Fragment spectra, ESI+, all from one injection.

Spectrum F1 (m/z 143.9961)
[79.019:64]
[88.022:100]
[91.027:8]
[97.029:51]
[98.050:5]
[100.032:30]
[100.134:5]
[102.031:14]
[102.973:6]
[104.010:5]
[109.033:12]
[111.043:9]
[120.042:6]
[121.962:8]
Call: No confident match or formula. Observed at 6.1 min.

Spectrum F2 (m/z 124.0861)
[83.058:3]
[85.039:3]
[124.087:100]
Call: Ion formula C6H10N3+; adduct and structure open. This scan alone may not settle the call. Observed at 7.8 min.

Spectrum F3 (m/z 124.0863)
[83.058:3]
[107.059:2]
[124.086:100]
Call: Ion formula C6H10N3+; adduct and structure open. This scan alone may not settle the call. Observed at 8.4 min.

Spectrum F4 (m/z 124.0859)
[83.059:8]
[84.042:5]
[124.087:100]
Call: Ion formula C6H10N3+; adduct and structure open. Class: Diazines. This scan alone may not settle the call. (p = 0.96). Observed at 6.8 min.
Peak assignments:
- 83.059 = C4H7N2+
- 124.087 = C6H10N3+ precursor

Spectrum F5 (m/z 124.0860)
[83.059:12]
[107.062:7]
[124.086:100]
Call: Ion formula C6H10N3+; adduct and structure open. This scan alone may not settle the call. Observed at 7.6 min.

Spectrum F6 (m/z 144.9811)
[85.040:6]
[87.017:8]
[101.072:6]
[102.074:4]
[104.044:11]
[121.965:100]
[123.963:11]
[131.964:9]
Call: Best ion formula, uncertain: C2H7ClO3P+. This scan alone may not settle the call. Much of the strong signal is not assigned to this ion. Observed at 8.6 min.

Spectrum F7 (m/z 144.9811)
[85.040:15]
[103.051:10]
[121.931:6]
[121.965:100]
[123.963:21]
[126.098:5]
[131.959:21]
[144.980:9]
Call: Reads as inorganic or metal-containing ion. (p = 0.80). Observed at 8.5 min.

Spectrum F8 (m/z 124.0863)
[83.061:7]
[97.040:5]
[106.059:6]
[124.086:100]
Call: Best ion formula, uncertain: C6H10N3+. Observed at 7.6 min.

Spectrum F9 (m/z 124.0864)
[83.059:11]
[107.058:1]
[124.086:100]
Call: Ion formula C6H10N3+; adduct and structure open. This scan alone may not settle the call. (p = 0.98). Observed at 8.4 min.
Peak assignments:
- 83.059 = C4H7N2+
- 124.086 = C6H10N3+ precursor

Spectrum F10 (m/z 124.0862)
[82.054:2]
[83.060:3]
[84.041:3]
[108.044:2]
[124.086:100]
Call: Best ion formula, uncertain: C6H10N3+. Observed at 8.2 min.

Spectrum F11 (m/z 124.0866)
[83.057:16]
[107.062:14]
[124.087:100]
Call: Best ion formula, uncertain: C6H10N3+. This scan alone may not settle the call. Observed at 7.9 min.

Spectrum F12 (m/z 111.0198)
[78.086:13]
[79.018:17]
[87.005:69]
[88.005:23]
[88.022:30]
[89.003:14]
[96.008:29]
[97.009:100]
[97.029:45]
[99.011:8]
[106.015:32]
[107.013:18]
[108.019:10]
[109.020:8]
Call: Best ion formula, uncertain: C2H8O3P+. This scan alone may not settle the call. Much of the strong signal is not assigned to this ion. Observed at 5.6 min.

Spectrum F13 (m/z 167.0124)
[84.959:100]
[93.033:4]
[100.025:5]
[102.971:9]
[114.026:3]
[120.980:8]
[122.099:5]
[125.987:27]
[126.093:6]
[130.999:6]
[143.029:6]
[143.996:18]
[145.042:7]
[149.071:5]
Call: Reads as inorganic or metal-containing ion. (p = 0.80). Observed at 5.8 min.

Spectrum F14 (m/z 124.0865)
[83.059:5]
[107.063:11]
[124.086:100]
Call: Ion formula C6H10N3+; adduct and structure open. This scan alone may not settle the call. Observed at 8.1 min.

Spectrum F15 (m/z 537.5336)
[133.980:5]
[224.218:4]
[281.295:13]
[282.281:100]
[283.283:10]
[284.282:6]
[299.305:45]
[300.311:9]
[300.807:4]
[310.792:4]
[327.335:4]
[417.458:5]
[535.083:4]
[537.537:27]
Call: Ion formula C34H69N2O2+; adduct and structure open. This scan alone may not settle the call. Observed at 7.5 min.

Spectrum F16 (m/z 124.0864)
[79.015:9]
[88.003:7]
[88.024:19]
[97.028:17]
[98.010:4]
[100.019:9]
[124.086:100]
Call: Best ion formula, uncertain: C6H10N3+. This scan alone may not settle the call. Observed at 6.3 min.

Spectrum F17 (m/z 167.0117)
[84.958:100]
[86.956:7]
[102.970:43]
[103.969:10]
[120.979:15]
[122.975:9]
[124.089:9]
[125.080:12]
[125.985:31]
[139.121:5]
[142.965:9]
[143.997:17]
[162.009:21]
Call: Reads as inorganic or metal-containing ion. (p = 0.80). Observed at 5.6 min.

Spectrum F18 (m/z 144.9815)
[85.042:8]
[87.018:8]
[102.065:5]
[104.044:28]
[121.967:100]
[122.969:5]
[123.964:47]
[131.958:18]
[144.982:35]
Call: Best ion formula, uncertain: C2H7ClO3P+. This scan alone may not settle the call. Much of the strong signal is not assigned to this ion. Observed at 8.6 min.

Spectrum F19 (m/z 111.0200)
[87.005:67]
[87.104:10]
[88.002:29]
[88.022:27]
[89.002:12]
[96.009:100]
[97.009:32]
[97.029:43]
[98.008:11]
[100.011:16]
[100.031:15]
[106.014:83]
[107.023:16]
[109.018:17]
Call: Best ion formula, uncertain: C2H8O3P+. This scan alone may not settle the call. Much of the strong signal is not assigned to this ion. Observed at 5.6 min.

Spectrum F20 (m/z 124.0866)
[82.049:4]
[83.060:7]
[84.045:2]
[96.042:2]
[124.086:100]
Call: Ion formula C6H10N3+; adduct and structure open. Observed at 8.4 min.

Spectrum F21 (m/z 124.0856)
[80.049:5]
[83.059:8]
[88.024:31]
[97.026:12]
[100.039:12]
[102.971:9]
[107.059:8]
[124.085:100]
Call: Mass differences fit NH3 to 107.059. Observed at 6.0 min.

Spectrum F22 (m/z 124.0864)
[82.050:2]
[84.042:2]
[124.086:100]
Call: Ion formula C6H10N3+; adduct and structure open. This scan alone may not settle the call. Observed at 8.3 min.

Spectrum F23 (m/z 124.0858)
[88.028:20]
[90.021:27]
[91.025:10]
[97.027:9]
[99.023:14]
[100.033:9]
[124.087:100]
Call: Best ion formula, uncertain: C6H10N3+. This scan alone may not settle the call. Observed at 5.9 min.

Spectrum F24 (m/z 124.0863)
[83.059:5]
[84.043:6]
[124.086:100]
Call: Ion formula C6H10N3+; adduct and structure open. This scan alone may not settle the call. Observed at 7.9 min.

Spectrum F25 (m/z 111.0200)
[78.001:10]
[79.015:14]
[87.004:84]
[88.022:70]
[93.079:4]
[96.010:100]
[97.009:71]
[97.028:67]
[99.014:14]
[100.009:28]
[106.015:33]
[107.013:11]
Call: Best ion formula, uncertain: C2H8O3P+. This scan alone may not settle the call. Much of the strong signal is not assigned to this ion. Observed at 5.6 min.

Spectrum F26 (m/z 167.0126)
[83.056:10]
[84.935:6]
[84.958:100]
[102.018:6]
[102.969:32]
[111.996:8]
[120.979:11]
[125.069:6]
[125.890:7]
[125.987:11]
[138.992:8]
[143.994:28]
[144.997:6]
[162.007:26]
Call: Reads as inorganic or metal-containing ion. (p = 0.80). Observed at 5.8 min.

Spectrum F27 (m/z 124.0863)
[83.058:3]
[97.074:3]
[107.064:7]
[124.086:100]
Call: Ion formula C6H10N3+; adduct and structure open. This scan alone may not settle the call. Observed at 8.2 min.

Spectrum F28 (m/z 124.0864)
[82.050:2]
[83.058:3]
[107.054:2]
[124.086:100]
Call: Best ion formula, uncertain: C6H10N3+. Observed at 8.5 min.

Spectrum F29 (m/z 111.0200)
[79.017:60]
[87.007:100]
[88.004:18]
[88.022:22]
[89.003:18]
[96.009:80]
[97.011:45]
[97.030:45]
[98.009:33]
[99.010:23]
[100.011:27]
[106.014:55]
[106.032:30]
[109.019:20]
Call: Ion formula C2H8O3P+; adduct and structure open. This scan alone may not settle the call. Much of the strong signal is not assigned to this ion. Observed at 5.7 min.

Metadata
Mass spectrometer: maXis
Method: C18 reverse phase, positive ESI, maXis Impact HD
Run type: blank
Project: HMP cultures full set
Keywords: bacteria, cultures, gut
Accession: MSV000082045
